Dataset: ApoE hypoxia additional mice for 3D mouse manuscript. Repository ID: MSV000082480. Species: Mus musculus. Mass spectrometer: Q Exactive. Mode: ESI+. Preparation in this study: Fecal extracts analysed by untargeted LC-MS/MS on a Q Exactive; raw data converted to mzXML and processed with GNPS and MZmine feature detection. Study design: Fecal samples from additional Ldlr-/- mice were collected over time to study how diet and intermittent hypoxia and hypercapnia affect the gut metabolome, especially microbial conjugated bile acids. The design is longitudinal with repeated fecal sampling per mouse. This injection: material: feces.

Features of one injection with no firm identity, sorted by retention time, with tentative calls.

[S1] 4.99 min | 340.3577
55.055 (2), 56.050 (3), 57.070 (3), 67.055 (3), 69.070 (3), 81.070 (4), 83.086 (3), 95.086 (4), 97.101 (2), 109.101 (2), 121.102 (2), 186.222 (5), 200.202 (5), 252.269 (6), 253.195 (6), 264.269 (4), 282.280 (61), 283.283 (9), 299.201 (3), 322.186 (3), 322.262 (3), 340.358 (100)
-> Ion formula probably C22H46NO+.
Fragment ions: 56.050 C3H6N+; 57.070 C4H9+; 67.055 C5H7+; 69.070 C5H9+; 81.070 C6H9+; 83.086 C6H11+; 95.086 C7H11+; 186.222 C12H28N+; 200.202 C12H26NO+; 252.269 C17H34N+ (loss of C5H12O); 282.280 C18H36NO+ (loss of C4H10); 340.358 precursor
Possible structures for C22H46NO [M]+ (probability): 0.12 CCCCCCCCCC[N+](C)(C)CCCCCCCCC(C)=O (in silico); 0.88 none of these

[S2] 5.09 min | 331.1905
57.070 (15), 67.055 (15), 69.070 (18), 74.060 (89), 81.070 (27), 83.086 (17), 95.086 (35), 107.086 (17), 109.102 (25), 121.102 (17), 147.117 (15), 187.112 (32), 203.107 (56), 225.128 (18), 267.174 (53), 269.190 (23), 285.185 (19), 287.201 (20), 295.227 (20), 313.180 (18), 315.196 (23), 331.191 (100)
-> Ion formula C20H27O4+; adduct and structure open.
Fragment ions: 57.070 C4H9+; 67.055 C5H7+; 69.070 C5H9+; 81.070 C6H9+; 83.086 C6H11+; 95.086 C7H11+; 107.086 C8H11+; 109.102 C8H13+; 121.102 C9H13+; 147.117 C11H15+; 187.112 C13H15O+; 203.107 C13H15O2+; 225.128 C16H17O+; 267.174 C19H23O+ (loss of CH2O2 + H2O); 269.190 C19H25O+ (loss of CH2O3); 285.185 C19H25O2+ (loss of CH2O2); 287.201 C19H27O2+ (loss of CO2); 313.180 C20H25O3+ (loss of H2O); 331.191 precursor
Possible structures for C20H26O4 [M+H]+ (probability): 0.25 15-Hydroxy-7-oxodehydroabietic acid, CC(C)(O)c1ccc2c(c1)C(=O)CC1C(C)(C(=O)O)CCCC21C; 0.05 CC(C)c1ccc2c(c1)C(=O)CC1C(C)(C(=O)O)CCC(O)C21C; 0.70 none of these

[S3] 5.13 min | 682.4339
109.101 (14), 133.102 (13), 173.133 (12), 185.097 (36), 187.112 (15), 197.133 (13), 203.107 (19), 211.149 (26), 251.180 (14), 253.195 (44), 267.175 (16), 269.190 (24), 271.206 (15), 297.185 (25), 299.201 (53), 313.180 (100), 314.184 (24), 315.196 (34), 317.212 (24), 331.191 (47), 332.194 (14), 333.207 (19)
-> Likely formula C40H56O8 ([M+NH4]+, ion C40H60NO8+).
Fragment ions: 109.101 C8H13+; 133.102 C10H13+; 173.133 C13H17+; 185.097 C13H13O+; 187.112 C13H15O+; 197.133 C15H17+; 203.107 C13H15O2+; 211.149 C16H19+; 251.180 C19H23+; 253.195 C19H25+; 267.175 C19H23O+; 269.190 C19H25O+; 271.206 C19H27O+; 297.185 C20H25O2+; 299.201 C20H27O2+; 313.180 C20H25O3+; 315.196 C20H27O3+; 317.212 C20H29O3+; 331.191 C20H27O4+; 333.207 C20H29O4+

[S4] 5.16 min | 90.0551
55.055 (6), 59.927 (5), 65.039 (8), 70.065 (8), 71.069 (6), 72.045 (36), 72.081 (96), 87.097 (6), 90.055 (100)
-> Likely formula C3H7NO2 ([M+H]+, ion C3H8NO2+).

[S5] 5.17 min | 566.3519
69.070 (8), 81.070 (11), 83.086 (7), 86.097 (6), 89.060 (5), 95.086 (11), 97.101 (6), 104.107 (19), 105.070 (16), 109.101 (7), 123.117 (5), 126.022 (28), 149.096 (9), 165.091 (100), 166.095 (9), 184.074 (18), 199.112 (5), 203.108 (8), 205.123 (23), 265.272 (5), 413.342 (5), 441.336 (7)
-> Candidate ion formulas, none certain: C31H52NO6S+ (score 0.85, explains 92%). Under C31H52NO6S+: assigned ions: 441.336 C29H45O3+, 413.342 C28H45O2+, 205.123 C13H17O2+, 203.108 C13H15O2+, 199.112 C14H15O+, 165.091 C10H13O2+, 149.096 C10H13O+, 126.022 C2H8NO3S+, 123.117 C9H15+, 109.101 C8H13+, 105.070 C8H9+, 104.107 C5H14NO+, 97.101 C7H13+, 95.086 C7H11+, 86.097 C5H12N+, 83.086 C6H11+, 81.070 C6H9+, 69.070 C5H9+.

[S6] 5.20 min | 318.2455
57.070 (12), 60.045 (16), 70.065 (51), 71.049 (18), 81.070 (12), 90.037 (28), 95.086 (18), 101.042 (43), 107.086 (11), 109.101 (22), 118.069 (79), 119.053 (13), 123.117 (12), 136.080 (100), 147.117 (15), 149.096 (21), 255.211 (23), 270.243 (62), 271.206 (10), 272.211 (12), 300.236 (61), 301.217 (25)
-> Likely formula C17H35NO2S ([M+H]+, ion C17H36NO2S+).
Fragment ions: 57.070 C4H9+; 60.045 C2H6NO+; 70.065 C4H8N+; 71.049 C4H7O+; 81.070 C6H9+; 90.037 C3H8NS+; 95.086 C7H11+; 101.042 C5H9S+; 107.086 C8H11+; 109.101 C8H13+; 118.069 C5H12NS+; 119.053 C5H11OS+; 123.117 C9H15+; 136.080 C5H14NOS+; 147.117 C11H15+; 149.096 C10H13O+; 270.243 C16H32NO2+ (loss of CH4S); 300.236 C17H34NOS+ (loss of H2O)
Possible structures for C17H35NO2S [M+H]+ (probability): 0.23 N-(1-hydroxy-4-methylsulfanylbutan-2-yl)dodecanamide, CCCCCCCCCCCC(=O)NC(CO)CCSC; 0.77 none of these

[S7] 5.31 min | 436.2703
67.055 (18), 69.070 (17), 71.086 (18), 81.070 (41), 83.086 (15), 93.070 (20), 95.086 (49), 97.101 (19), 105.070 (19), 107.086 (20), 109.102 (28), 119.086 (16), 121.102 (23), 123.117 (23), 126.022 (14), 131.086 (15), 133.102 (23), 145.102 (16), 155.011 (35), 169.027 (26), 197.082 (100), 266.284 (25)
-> Likely formula C24H34O6 ([M+NH4]+, ion C24H38NO6+).
Fragment ions: 67.055 C5H7+; 69.070 C5H9+; 71.086 C5H11+; 81.070 C6H9+; 83.086 C6H11+; 93.070 C7H9+; 95.086 C7H11+; 97.101 C7H13+; 105.070 C8H9+; 107.086 C8H11+; 109.102 C8H13+; 119.086 C9H11+; 121.102 C9H13+; 123.117 C9H15+; 131.086 C10H11+; 133.102 C10H13+; 145.102 C11H13+; 197.082 C10H13O4+

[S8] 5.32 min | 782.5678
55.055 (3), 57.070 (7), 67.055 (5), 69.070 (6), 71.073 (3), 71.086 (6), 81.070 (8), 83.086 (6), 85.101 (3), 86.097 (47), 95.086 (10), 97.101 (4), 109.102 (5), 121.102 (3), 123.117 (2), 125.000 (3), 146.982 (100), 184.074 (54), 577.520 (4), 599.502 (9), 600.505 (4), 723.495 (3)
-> Likely formula C42H82NO8P ([M+Na]+, ion C42H82NNaO8P+). Likely class: Glycerophospholipids.
Fragment ions: 57.070 C4H9+; 67.055 C5H7+; 69.070 C5H9+; 71.086 C5H11+; 81.070 C6H9+; 83.086 C6H11+; 86.097 C5H12N+; 95.086 C7H11+; 97.101 C7H13+; 109.102 C8H13+; 146.982 C2H5NaO4P+; 599.502 C37H68NaO4+

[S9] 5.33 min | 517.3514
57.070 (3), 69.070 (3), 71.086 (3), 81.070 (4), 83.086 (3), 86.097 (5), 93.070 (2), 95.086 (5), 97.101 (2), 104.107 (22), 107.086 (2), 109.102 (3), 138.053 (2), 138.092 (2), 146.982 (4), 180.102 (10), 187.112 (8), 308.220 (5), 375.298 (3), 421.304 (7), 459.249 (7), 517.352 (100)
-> Small ions: 138.092 C8H12NO+, 109.102 C8H13+, 107.086 C8H11+, 104.107 C5H14NO+, 97.101 C7H13+, 95.086 C7H11+, 93.070 C7H9+, 86.097 C5H12N+, 83.086 C6H11+, 81.070 C6H9+, 71.086 C5H11+, 69.070 C5H9+, 57.070 C4H9+.

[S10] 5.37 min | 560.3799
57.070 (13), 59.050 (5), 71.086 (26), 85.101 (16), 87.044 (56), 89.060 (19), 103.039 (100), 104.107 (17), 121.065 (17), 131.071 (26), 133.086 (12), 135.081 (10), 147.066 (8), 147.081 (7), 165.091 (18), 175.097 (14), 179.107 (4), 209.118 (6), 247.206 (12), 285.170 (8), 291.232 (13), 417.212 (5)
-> [M+NH4]+ of C29H50O9; a weak lead is CCCCCCCCCc1ccc(OCCOCCOCCOCCOCCOCCOCC(=O)O)cc1 or something close to it.
Fragment ions: 57.070 C4H9+; 59.050 C3H7O+; 71.086 C5H11+; 85.101 C6H13+; 87.044 C4H7O2+; 89.060 C4H9O2+; 103.039 C4H7O3+; 121.065 C8H9O+; 131.071 C6H11O3+; 133.086 C6H13O3+; 135.081 C9H11O+; 147.066 C6H11O4+; 147.081 C10H11O+; 165.091 C10H13O2+; 175.097 C8H15O4+; 179.107 C11H15O2+; 209.118 C12H17O3+; 247.206 C17H27O+; 285.170 C15H25O5+; 291.232 C19H31O2+; 417.212 C20H33O9+
Possible structures for C29H50O9 [M+NH4]+ (probability): 0.36 CCCCCCCCCc1ccc(OCCOCCOCCOCCOCCOCCOCC(=O)O)cc1; 0.08 CCC(C)CCC(CC)c1ccc(OCCOCCOCCOCCOCCOCCOCC(=O)O)cc1; 0.56 none of these

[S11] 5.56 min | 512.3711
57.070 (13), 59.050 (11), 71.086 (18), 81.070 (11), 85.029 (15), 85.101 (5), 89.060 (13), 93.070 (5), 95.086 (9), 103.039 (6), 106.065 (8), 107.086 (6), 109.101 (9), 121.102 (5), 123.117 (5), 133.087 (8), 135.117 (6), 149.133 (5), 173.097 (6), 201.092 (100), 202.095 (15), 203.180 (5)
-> Small ions: 135.117 C10H15+, 133.087 C6H13O3+, 121.102 C9H13+, 109.101 C8H13+, 107.086 C8H11+, 106.065 C7H8N+, 103.039 C4H7O3+, 95.086 C7H11+, 93.070 C7H9+, 89.060 C4H9O2+, 85.101 C6H13+, 85.029 C4H5O2+, 81.070 C6H9+, 71.086 C5H11+, 59.050 C3H7O+, 57.070 C4H9+. Candidate ion formulas, none certain: C25H55NO7P+ (score 0.39, explains 94%); C27H50N3O6+ (score 0.09, explains 100%).

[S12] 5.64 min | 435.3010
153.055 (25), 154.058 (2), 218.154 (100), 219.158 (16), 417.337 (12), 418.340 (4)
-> Ion formula probably C28H39N2O2+.
Fragment ions: 218.154 C14H20NO+

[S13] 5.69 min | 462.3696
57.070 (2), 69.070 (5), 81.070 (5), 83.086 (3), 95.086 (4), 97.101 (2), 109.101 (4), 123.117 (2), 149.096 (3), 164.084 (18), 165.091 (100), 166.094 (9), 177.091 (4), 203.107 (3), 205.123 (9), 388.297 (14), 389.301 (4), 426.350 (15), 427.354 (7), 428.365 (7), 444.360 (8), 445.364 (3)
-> Mass differences fit 2 H2O to 426.350. Candidate ion formulas, none certain: C27H48N3O3+ (score 0.89, explains 83%); C25H53NO4P+ (score 0.11, explains 83%). If right, neutral C27H47N3O3, [M+H]+. Under C27H48N3O3+: assigned ions: 444.360 C27H46N3O2+, 426.350 C27H44N3O+, 388.297 C23H38N3O2+, 205.123 C13H17O2+, 165.091 C10H13O2+, 95.086 C7H11+, 81.070 C6H9+, 69.070 C5H9+.

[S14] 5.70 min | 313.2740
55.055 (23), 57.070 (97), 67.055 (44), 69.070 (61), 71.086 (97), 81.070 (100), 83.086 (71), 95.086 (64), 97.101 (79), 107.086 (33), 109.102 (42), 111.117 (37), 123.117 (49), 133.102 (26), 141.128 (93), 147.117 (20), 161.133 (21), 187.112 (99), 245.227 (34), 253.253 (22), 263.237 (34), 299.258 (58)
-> Likely formula C19H36O3 ([M+H]+, ion C19H37O3+). Likely class: Fatty Acyls.
Fragment ions: 55.055 C4H7+; 57.070 C4H9+; 67.055 C5H7+; 69.070 C5H9+; 71.086 C5H11+; 81.070 C6H9+; 83.086 C6H11+; 95.086 C7H11+; 97.101 C7H13+; 107.086 C8H11+; 109.102 C8H13+; 111.117 C8H15+; 123.117 C9H15+; 133.102 C10H13+; 141.128 C9H17O+; 147.117 C11H15+; 161.133 C12H17+; 245.227 C18H29+ (loss of CH8O3); 253.253 C17H33O+ (loss of C2H4O2); 263.237 C18H31O+ (loss of CH6O2); 299.258 C18H35O3+ (loss of CH2)
Possible structures for C19H36O3 [M+H]+ (probability): 0.12 Methyl 10-oxooctadecanoate, CCCCCCCCC(=O)CCCCCCCCC(=O)OC; 0.88 none of these

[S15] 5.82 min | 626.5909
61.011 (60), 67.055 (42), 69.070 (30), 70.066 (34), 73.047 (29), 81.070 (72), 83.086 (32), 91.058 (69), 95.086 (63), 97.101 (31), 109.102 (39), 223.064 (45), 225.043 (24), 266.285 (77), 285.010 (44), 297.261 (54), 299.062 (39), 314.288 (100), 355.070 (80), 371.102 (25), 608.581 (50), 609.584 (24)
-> Ion formula probably C39H80NO2S+.
Fragment ions: 61.011 C2H5S+; 67.055 C5H7+; 69.070 C5H9+; 70.066 C4H8N+; 81.070 C6H9+; 83.086 C6H11+; 91.058 C4H11S+; 95.086 C7H11+; 97.101 C7H13+; 109.102 C8H13+; 266.285 C18H36N+; 297.261 C19H37S+; 314.288 C19H40NS+; 608.581 C39H78NOS+ (loss of H2O)
Possible structures for C39H79NO2S [M+H]+ (probability): 0.12 CCCCCCCCCCCCCCCCCCCC(=O)NC(CSC)C(O)CCCCCCCCCCCCCCC (in silico); 0.88 none of these

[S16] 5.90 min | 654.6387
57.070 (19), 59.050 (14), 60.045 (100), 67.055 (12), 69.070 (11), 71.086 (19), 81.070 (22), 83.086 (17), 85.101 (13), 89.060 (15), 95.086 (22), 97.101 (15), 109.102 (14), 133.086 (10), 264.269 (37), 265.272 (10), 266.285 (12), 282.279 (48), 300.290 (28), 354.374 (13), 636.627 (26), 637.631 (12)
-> Tentatively the lipid Cer 41:0;O3 (C41H83NO4, [M+H]+).
Fragment ions: 57.070 C4H9+; 59.050 C3H7O+; 60.045 C2H6NO+; 67.055 C5H7+; 69.070 C5H9+; 71.086 C5H11+; 81.070 C6H9+; 83.086 C6H11+; 85.101 C6H13+; 95.086 C7H11+; 97.101 C7H13+; 109.102 C8H13+; 264.269 C18H34N+; 266.285 C18H36N+; 282.279 C18H36NO+; 300.290 C18H38NO2+; 354.374 C23H48NO+

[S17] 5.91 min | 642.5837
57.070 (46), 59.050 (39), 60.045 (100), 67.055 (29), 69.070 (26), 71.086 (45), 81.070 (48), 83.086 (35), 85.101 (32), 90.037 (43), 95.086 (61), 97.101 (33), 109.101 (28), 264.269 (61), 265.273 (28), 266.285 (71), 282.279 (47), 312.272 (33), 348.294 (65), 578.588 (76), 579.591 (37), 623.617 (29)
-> Likely formula C39H79NO3S ([M+H]+, ion C39H80NO3S+).
Fragment ions: 57.070 C4H9+; 59.050 C3H7O+; 60.045 C2H6NO+; 67.055 C5H7+; 69.070 C5H9+; 71.086 C5H11+; 81.070 C6H9+; 83.086 C6H11+; 85.101 C6H13+; 90.037 C3H8NS+; 95.086 C7H11+; 97.101 C7H13+; 109.101 C8H13+; 264.269 C18H34N+; 266.285 C18H36N+; 282.279 C18H36NO+; 312.272 C19H38NS+; 348.294 C19H42NO2S+; 578.588 C38H76NO2+ (loss of CH4OS)

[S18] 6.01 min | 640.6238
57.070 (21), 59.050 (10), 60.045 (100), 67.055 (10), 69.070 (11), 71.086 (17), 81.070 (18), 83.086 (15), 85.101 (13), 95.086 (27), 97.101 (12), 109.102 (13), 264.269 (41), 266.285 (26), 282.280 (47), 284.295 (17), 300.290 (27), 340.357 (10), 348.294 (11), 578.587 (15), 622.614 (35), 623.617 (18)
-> Tentatively the lipid Cer 40:0;O3 (C40H81NO4, [M+H]+).
Fragment ions: 57.070 C4H9+; 59.050 C3H7O+; 60.045 C2H6NO+; 67.055 C5H7+; 69.070 C5H9+; 71.086 C5H11+; 81.070 C6H9+; 83.086 C6H11+; 85.101 C6H13+; 95.086 C7H11+; 97.101 C7H13+; 109.102 C8H13+; 264.269 C18H34N+; 266.285 C18H36N+; 282.280 C18H36NO+; 284.295 C18H38NO+; 300.290 C18H38NO2+; 340.357 C22H46NO+; 578.587 C38H76NO2+ (loss of C2H6O2); 622.614 C40H80NO3+ (loss of H2O)

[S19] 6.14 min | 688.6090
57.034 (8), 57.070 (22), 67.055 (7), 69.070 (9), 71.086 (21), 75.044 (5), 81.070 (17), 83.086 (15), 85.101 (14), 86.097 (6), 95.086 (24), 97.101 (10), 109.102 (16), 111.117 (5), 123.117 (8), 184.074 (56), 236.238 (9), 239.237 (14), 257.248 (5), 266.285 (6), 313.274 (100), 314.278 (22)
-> Candidate ion formulas, none certain: C40H82NO7+ (score 0.87, explains 94%). Under C40H82NO7+: fragment formulas: 313.274 C19H37O3+, 266.285 C18H36N+, 257.248 C16H33O2+, 239.237 C16H31O+, 236.238 C16H30N+, 123.117 C9H15+, 111.117 C8H15+, 109.102 C8H13+, 97.101 C7H13+, 95.086 C7H11+, 86.097 C5H12N+, 85.101 C6H13+, 83.086 C6H11+, 81.070 C6H9+, 75.044 C3H7O2+, 71.086 C5H11+, 69.070 C5H9+, 67.055 C5H7+, 57.070 C4H9+, 57.034 C3H5O+.

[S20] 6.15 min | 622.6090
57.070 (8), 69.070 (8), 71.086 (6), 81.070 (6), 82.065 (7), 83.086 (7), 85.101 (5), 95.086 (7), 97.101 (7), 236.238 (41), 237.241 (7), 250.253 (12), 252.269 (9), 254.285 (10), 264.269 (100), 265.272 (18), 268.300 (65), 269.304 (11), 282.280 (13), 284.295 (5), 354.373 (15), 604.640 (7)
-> Small ions: 97.101 C7H13+, 95.086 C7H11+, 85.101 C6H13+, 83.086 C6H11+, 82.065 C5H8N+, 81.070 C6H9+, 71.086 C5H11+, 69.070 C5H9+, 57.070 C4H9+.

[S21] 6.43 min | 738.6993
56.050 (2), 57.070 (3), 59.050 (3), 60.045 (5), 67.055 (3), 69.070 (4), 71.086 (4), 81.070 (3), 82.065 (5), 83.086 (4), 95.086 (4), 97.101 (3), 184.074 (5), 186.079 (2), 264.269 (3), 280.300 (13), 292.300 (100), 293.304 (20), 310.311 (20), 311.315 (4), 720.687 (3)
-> Ion formula probably C46H92NO5+.
Fragment ions: 60.045 C2H6NO+; 71.086 C5H11+; 82.065 C5H8N+; 95.086 C7H11+; 280.300 C19H38N+; 292.300 C20H38N+; 310.311 C20H40NO+

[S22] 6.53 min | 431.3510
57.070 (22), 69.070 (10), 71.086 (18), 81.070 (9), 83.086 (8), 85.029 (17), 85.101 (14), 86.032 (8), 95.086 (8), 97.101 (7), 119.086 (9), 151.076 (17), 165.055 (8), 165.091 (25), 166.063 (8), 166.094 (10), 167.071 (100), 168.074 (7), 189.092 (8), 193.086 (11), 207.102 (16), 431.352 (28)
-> Likely formula C28H46O3 ([M+H]+, ion C28H47O3+).
Fragment ions: 57.070 C4H9+; 69.070 C5H9+; 71.086 C5H11+; 81.070 C6H9+; 83.086 C6H11+; 85.029 C4H5O2+; 85.101 C6H13+; 95.086 C7H11+; 97.101 C7H13+; 119.086 C9H11+; 151.076 C9H11O2+; 165.055 C9H9O3+; 165.091 C10H13O2+; 167.071 C9H11O3+; 189.092 C12H13O2+; 193.086 C11H13O3+; 207.102 C12H15O3+; 431.352 precursor
Possible structures for C28H46O3 [M+H]+ (probability): 0.25 CC(=CCC1=C(O)C(C)=C(C)C(=O)C1=O)CCCC(C)CCCC(C)CCCC(C)C; 0.19 CC1=C(C)C2=C(CCC(C)(CCCC(C)CCCC(C)CCCC(C)C)O2)C(=O)C1=O; 0.03 2-hexadecyl-2,7,8-trimethyl-3,4-dihydrochromene-5,6-dione, CCCCCCCCCCCCCCCCC1(C)CCC2=C(O1)C(C)=C(C)C(=O)C2=O; 0.53 none of these
